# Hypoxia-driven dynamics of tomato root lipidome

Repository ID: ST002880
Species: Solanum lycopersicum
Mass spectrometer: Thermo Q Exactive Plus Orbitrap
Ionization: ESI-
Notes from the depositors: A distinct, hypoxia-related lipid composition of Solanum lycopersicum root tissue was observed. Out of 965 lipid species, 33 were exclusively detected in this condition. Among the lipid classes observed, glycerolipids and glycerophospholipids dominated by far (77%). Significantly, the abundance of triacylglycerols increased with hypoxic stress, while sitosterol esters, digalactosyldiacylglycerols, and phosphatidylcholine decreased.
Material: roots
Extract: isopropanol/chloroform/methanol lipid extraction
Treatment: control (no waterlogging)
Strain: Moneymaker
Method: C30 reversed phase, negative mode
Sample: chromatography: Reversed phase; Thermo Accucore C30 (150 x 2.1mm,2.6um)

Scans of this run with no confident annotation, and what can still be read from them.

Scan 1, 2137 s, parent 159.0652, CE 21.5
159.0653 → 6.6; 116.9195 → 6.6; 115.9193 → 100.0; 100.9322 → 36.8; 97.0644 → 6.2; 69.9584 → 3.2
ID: Reads as inorganic or metal-containing ion. Estimated probability 0.80. The spectrum may be mixed.

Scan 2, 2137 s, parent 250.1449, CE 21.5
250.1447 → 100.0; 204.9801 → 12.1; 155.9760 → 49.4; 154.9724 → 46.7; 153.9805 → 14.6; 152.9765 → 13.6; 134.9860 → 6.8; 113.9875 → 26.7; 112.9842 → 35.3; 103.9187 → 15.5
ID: Reads as inorganic or metal-containing ion. Estimated probability 0.80. The spectrum may be mixed.

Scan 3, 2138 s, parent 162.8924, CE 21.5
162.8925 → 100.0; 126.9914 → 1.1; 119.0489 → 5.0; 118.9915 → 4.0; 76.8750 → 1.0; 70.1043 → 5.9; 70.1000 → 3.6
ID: Reads as inorganic or metal-containing ion. A better scan would help confirm this. Estimated probability 0.78.

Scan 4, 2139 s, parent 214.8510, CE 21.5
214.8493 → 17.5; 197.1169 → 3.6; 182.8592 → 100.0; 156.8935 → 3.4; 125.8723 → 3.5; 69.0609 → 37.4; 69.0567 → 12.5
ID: Reads as inorganic or metal-containing ion. A better scan would help confirm this. Estimated probability 0.78. The spectrum may be mixed.

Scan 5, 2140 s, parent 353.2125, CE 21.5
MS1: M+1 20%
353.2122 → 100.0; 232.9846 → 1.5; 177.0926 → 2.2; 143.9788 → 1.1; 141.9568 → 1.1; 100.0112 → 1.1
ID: Tentative composition C23H29O3-.

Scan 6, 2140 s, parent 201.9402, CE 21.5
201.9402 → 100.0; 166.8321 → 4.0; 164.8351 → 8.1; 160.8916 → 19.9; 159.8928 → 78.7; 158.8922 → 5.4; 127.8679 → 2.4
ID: Reads as inorganic or metal-containing ion. Estimated probability 0.80.

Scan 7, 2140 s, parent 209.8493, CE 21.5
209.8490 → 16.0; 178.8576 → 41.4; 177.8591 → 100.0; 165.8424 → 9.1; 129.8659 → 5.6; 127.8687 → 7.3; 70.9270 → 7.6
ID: Reads as inorganic or metal-containing ion. Estimated probability 0.80.

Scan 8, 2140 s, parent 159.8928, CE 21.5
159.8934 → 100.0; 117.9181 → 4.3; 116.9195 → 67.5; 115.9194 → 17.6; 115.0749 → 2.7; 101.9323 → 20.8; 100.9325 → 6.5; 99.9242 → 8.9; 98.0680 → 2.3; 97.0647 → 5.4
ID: Reads as inorganic or metal-containing ion. Estimated probability 0.80. The spectrum may be mixed.

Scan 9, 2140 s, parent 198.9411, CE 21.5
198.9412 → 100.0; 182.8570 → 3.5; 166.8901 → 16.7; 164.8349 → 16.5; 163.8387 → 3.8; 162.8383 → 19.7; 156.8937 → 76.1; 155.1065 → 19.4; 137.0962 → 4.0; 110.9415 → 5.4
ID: Reads as inorganic or metal-containing ion. Estimated probability 0.80.

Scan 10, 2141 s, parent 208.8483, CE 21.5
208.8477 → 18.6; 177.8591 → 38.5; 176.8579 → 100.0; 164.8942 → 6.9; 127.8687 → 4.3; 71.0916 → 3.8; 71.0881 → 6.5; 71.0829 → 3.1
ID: Reads as inorganic or metal-containing ion. Estimated probability 0.80.

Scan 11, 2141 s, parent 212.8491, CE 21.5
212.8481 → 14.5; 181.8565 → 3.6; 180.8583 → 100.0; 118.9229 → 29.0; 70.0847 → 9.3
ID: Reads as inorganic or metal-containing ion. Estimated probability 0.80. The spectrum may be mixed.

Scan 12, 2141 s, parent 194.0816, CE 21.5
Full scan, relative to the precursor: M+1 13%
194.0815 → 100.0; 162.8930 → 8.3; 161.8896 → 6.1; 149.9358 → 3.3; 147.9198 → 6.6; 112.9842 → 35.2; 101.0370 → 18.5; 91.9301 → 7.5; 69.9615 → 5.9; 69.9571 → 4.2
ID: Reads as inorganic or metal-containing ion. A better scan would help confirm this. Estimated probability 0.78.

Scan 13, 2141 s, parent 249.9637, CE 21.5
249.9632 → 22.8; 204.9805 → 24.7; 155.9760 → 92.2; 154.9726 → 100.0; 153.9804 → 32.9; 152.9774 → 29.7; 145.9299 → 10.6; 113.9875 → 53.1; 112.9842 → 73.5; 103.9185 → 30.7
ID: Reads as inorganic or metal-containing ion. Estimated probability 0.80. The spectrum may be mixed.

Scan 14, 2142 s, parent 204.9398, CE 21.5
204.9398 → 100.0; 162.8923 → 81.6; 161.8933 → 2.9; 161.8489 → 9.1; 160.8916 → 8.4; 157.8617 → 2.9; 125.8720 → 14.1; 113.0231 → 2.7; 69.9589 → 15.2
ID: Reads as inorganic or metal-containing ion. Estimated probability 0.80.

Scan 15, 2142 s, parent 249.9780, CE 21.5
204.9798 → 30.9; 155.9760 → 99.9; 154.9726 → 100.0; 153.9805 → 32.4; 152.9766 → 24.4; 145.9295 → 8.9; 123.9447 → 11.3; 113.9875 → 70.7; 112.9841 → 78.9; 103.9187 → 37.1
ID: Reads as inorganic or metal-containing ion. Estimated probability 0.80. The spectrum may be mixed.
